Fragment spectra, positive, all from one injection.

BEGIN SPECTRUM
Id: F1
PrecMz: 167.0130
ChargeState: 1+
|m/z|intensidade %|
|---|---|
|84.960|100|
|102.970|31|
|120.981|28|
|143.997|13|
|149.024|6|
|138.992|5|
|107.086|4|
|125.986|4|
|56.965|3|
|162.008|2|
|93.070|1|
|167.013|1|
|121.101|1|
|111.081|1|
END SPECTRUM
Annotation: Reads as inorganic or metal-containing ion. Confidence 0.80. It comes off at 311 s.

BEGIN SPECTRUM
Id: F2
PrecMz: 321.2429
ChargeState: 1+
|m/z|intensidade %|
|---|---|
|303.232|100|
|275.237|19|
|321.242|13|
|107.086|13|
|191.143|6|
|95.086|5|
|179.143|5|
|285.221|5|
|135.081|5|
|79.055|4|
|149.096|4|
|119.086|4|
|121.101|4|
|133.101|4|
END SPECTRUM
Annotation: Tentatively 12,15-Epoxy-13,14-dimethyloctadeca-12,14,16-trienoic acid, CC=Cc1oc(CCCCCCCCCCC(=O)O)c(C)c1C or a related isomer (C20H32O3, [M+H]+). Confidence 0.56. It comes off at 317 s.
Chance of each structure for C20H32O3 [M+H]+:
- 12,15-Epoxy-13,14-dimethyloctadeca-12,14,16-trienoic acid, CC=Cc1oc(CCCCCCCCCCC(=O)O)c(C)c1C (0.56)
- 6-Oxocativic acid, CC1=CC(=O)C2C(C)(C)CCCC2(C)C1CCC(C)CC(=O)O (0.06)
- something else (0.38)
Assigned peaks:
- m/z 79.055 C6H7+
- m/z 95.086 C7H11+
- m/z 107.086 C8H11+
- m/z 135.081 C9H11O+ loss of C11H22O2
- m/z 149.096 C10H13O+ loss of C10H20O2
- m/z 179.143 C12H19O+ loss of C8H14O2
- m/z 191.143 C13H19O+ loss of C7H14O2
- m/z 275.237 C19H31O+ loss of CH2O2
- m/z 285.221 C20H29O+ loss of 2 H2O
- m/z 303.232 C20H31O2+ loss of H2O
- m/z 321.242 precursor

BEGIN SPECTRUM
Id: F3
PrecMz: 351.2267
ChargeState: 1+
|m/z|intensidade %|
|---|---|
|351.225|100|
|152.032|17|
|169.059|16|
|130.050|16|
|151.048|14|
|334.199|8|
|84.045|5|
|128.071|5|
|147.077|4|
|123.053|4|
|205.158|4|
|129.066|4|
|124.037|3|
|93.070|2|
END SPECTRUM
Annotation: Tentatively 5-amino-2-(dodecanoylamino)-5-oxopentanoic acid, CCCCCCCCCCCC(=O)NC(CCC(N)=O)C(=O)O or a related isomer (C17H32N2O4, [M+Na]+). Confidence 0.53. It comes off at 318 s.
Chance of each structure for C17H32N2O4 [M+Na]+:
- 5-amino-2-(dodecanoylamino)-5-oxopentanoic acid, CCCCCCCCCCCC(=O)NC(CCC(N)=O)C(=O)O (0.53)
- something else (0.47)
Assigned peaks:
- m/z 84.045 C4H6NO+
- m/z 93.070 C7H9+
- m/z 123.053 C4H8N2NaO+
- m/z 124.037 C4H7NNaO2+
- m/z 128.071 C6H10NO2+
- m/z 129.066 C5H9N2O2+
- m/z 130.050 C5H8NO3+
- m/z 147.077 C5H11N2O3+
- m/z 151.048 C5H8N2NaO2+
- m/z 152.032 C5H7NNaO3+ loss of C12H25NO
- m/z 169.059 C5H10N2NaO3+ loss of C12H22O
- m/z 205.158 C14H21O+ loss of C3H11N2NaO3
- m/z 334.199 C17H29NNaO4+ loss of NH3
- m/z 351.225 precursor

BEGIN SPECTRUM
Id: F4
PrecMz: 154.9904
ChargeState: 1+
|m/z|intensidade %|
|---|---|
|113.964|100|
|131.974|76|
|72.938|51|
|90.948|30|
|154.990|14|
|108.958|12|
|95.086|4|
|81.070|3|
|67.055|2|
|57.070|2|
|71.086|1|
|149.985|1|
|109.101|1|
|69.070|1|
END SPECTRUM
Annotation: Reads as inorganic or metal-containing ion. Confidence 0.80. It comes off at 311 s.

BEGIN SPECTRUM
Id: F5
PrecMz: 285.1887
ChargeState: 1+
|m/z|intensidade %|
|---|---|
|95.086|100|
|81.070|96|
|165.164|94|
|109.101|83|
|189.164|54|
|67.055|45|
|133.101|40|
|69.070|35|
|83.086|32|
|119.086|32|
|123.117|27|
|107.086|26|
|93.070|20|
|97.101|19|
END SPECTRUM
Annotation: Best ion formula, uncertain: C16H29O2S+. This ion alone may not settle the call. Confidence 0.51. It comes off at 314 s.
Assigned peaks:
- m/z 67.055 C5H7+
- m/z 69.070 C5H9+
- m/z 81.070 C6H9+
- m/z 83.086 C6H11+
- m/z 93.070 C7H9+ loss of C9H20O2S
- m/z 95.086 C7H11+ loss of C9H18O2S
- m/z 97.101 C7H13+ loss of C9H16O2S
- m/z 107.086 C8H11+ loss of C8H18O2S
- m/z 109.101 C8H13+ loss of C8H16O2S
- m/z 119.086 C9H11+ loss of C7H18O2S
- m/z 123.117 C9H15+ loss of C7H14O2S
- m/z 133.101 C10H13+ loss of C6H16O2S
- m/z 165.164 C12H21+ loss of C4H8O2S
- m/z 189.164 C14H21+ loss of C2H8O2S

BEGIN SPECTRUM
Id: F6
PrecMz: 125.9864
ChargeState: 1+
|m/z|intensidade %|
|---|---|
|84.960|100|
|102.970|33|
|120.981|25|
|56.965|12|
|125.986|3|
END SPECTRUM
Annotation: Likely calcium adduct ion: CaC3H4NO2+. Confidence 0.65. It comes off at 321 s.

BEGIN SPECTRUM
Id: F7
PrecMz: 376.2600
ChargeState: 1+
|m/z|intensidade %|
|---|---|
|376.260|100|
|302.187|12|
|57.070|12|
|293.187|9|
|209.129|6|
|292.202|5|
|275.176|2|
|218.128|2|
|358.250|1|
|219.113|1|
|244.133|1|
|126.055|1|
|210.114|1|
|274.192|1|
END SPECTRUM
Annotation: [M+H]+ of C21H33N3O3, probably CC(C)(C)C(=O)Nc1cc(NC(=O)C(C)(C)C)cc(NC(=O)C(C)(C)C)c1. Class: Benzene and substituted derivatives. Confidence 0.75. It comes off at 318 s.
Chance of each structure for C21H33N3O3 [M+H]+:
- CC(C)(C)C(=O)Nc1cc(NC(=O)C(C)(C)C)cc(NC(=O)C(C)(C)C)c1 (0.75)
- something else (0.25)
Assigned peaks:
- m/z 57.070 C4H9+
- m/z 126.055 C6H8NO2+
- m/z 209.129 C11H17N2O2+ loss of C10H17NO
- m/z 210.114 C11H16NO3+ loss of C10H18N2
- m/z 218.128 C12H16N3O+ loss of C9H18O2
- m/z 219.113 C12H15N2O2+ loss of C9H19NO
- m/z 244.133 C15H18NO2+ loss of C6H16N2O
- m/z 274.192 C16H24N3O+ loss of C5H10O2
- m/z 275.176 C16H23N2O2+ loss of C5H11NO
- m/z 292.202 C16H26N3O2+ loss of C5H8O
- m/z 293.187 C16H25N2O3+ loss of C5H9N
- m/z 302.187 C17H24N3O2+ loss of C4H10O
- m/z 358.250 C21H32N3O2+ loss of H2O
- m/z 376.260 precursor

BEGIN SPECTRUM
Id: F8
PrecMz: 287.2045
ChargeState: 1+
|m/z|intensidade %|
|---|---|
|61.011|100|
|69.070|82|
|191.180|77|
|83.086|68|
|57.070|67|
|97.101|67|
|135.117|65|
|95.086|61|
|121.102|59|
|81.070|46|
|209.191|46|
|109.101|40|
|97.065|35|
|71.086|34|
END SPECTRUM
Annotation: Best ion formula, uncertain: C16H31O2S+. This ion alone may not settle the call. Confidence 0.89. It comes off at 328 s.
Assigned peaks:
- m/z 57.070 C4H9+
- m/z 61.011 C2H5S+
- m/z 69.070 C5H9+
- m/z 71.086 C5H11+
- m/z 81.070 C6H9+
- m/z 83.086 C6H11+
- m/z 95.086 C7H11+ loss of C9H20O2S
- m/z 97.065 C6H9O+ loss of C10H22OS
- m/z 97.101 C7H13+ loss of C9H18O2S
- m/z 109.101 C8H13+ loss of C8H18O2S
- m/z 121.102 C9H13+ loss of C7H18O2S
- m/z 135.117 C10H15+ loss of C6H16O2S
- m/z 191.180 C14H23+ loss of C2H8O2S
- m/z 209.191 C14H25O+ loss of C2H6OS

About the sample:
Organism listed for the study: Bacteria
Mass spectrometer: Q Exactive
Preparation in this study: Methanol extraction of cultures; C18 reversed-phase UHPLC, Thermo Q Exactive, positive polarity data-dependent LC-MS/MS.
Sample: strain: JB182; treatment: iron added
Data set: Cheese culture extracts 20190516
